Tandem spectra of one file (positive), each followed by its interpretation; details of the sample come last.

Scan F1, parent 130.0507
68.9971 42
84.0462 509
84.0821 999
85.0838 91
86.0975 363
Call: Composition C5H8NO3+; not identified further. May be an in-source fragment. Much of the strong signal is not assigned to this ion. Elutes at 0.3 min.

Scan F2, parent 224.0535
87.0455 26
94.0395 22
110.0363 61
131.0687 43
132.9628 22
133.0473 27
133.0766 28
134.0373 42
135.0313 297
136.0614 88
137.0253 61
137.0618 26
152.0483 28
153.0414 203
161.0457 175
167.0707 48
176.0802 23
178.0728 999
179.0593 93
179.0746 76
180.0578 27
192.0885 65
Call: Best ion formula, uncertain: C8H11NNaO5+. Another ion of the same compound would help confirm this. Much of the strong signal is not assigned to this ion. Elutes at 0.4 min.

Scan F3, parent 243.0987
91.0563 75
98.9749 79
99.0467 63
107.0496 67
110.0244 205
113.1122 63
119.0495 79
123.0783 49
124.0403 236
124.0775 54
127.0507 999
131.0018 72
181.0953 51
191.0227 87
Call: Fragments: 127.0507 C5H7N2O2+, 124.0403 C6H6NO2+, 110.0244 C5H4NO2+. Likely formula C10H14N2O5 ([M+H]+, ion C10H15N2O5+). Confidence 0.87. Elutes at 0.6 min.
Candidates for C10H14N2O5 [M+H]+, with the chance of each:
- Thymidine, Cc1cn(C2CC(O)C(CO)O2)c(=O)[nH]c1=O, p=0.14
- 5-Methyl-3-deoxyuridine, Cc1cn(C2OC(CO)CC2O)c(=O)[nH]c1=O, p=0.03
- other, p=0.83

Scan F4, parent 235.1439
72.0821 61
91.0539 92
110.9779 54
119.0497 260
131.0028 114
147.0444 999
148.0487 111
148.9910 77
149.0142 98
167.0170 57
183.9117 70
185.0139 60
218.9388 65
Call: Best ion formula, uncertain: C13H19N2O2+. This spectrum alone may not be enough to confirm it. Confidence 0.61. Elutes at 1.6 min.
Candidates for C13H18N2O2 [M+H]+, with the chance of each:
- Coumaroyl putrescin, NCCCCNC(=O)C=Cc1ccc(O)cc1, p=0.30
- other, p=0.70

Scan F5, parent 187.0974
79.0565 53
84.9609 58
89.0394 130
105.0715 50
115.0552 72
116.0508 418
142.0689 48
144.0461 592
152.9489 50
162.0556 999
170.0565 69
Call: Low-mass fragments fit 116.0508 C8H6N+. Elutes at 1.6 min.

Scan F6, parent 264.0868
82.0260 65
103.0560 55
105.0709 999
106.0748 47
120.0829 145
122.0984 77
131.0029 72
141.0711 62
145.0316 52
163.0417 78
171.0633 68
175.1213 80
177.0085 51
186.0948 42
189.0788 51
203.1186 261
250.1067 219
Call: Low-mass fragments fit 105.0709 C8H9+. Elutes at 2.0 min.

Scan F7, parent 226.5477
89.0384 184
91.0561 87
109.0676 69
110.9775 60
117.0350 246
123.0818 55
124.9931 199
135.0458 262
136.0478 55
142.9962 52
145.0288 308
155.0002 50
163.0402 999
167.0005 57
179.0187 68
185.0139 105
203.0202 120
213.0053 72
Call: No annotation. Elutes at 2.5 min.

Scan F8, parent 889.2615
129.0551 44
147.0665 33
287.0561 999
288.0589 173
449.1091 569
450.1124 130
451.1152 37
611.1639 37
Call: Fragments: 449.1091 C21H21O11+, 287.0561 C15H11O6+, 129.0551 C6H9O3+. [M+H]+ of C38H48O24; a weak lead is CC1OC(OCC2OC(Oc3c(-c4ccc(O)cc4)oc4cc(OC5OC(CO)C(O)C(O)C5O)cc(O)c4c3=O)C(OC3OCC(O)C(O)C3O)C(O)C2O)C(O)C(O)C1O or something close to it. Class: Flavonoids. Confidence 0.52. Elutes at 2.8 min.

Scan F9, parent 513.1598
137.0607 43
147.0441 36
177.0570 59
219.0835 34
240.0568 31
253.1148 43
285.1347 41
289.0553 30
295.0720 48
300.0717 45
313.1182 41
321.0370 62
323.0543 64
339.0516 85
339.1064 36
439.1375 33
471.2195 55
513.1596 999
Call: Composition C21H30NaO13+; not identified further. Another ion of the same compound would help confirm this. Elutes at 2.9 min.

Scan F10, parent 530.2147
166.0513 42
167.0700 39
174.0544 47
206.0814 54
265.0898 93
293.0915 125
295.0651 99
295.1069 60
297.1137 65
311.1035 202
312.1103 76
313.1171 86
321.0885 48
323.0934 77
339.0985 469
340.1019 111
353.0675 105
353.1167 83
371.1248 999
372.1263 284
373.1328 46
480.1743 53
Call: Ranked ion formulas (unconfirmed): C26H32N3O9+ (92% of fragment height). Elutes at 3.2 min.

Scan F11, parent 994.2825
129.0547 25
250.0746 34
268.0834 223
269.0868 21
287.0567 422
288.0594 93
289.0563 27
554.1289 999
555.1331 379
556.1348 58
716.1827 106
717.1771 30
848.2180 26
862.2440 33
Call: Fragments: 287.0567 C15H11O6+, 268.0834 C12H14NO6+. Best ion formula, uncertain: C44H52NO25+. Confidence 0.71. Elutes at 3.2 min.

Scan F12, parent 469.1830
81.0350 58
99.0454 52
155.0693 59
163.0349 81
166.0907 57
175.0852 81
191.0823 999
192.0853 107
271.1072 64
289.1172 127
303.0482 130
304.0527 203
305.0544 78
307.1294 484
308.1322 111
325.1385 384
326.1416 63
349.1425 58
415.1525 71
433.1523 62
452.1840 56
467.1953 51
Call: Precursor loses C6H10O5 to 307.1294. Low-mass fragments fit 99.0454 C5H7O2+, 81.0350 C5H5O+. Elutes at 3.4 min.

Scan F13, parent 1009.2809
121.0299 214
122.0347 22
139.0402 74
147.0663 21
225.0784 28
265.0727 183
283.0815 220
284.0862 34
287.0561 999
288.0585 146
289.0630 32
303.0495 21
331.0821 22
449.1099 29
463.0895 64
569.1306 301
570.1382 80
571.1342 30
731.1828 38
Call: Assigned ions: 569.1306 C28H25O13+, 287.0561 C15H11O6+, 283.0815 C13H15O7+. Likely formula C45H52O26 ([M+H]+, ion C45H53O26+). Class: Flavonoids. Confidence 0.88. Elutes at 3.4 min.

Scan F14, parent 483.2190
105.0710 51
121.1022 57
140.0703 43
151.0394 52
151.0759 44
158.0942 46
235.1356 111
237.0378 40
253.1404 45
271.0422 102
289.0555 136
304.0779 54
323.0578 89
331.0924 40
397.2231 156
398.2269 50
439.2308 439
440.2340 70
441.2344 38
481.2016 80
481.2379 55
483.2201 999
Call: Likely formula C22H36O10 ([M+Na]+, ion C22H36NaO10+). Another ion of the same compound would help confirm this. Confidence 0.75. Elutes at 3.8 min.

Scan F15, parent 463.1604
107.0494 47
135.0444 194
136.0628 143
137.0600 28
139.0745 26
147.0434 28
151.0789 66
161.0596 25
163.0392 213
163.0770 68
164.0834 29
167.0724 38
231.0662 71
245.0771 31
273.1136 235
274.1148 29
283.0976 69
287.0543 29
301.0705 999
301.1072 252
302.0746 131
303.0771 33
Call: Composition C23H27O10+; not identified further. This scan alone may not settle the call. Elutes at 4.1 min.

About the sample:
Organism: Ceratotherium simum simum
Instrument: maXis
Study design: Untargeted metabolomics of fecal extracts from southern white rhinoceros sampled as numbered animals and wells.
Material: feces
Method: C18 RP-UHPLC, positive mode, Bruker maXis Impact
Extract: methanol
Dataset: SD Zoo - TheWilds - Maxis
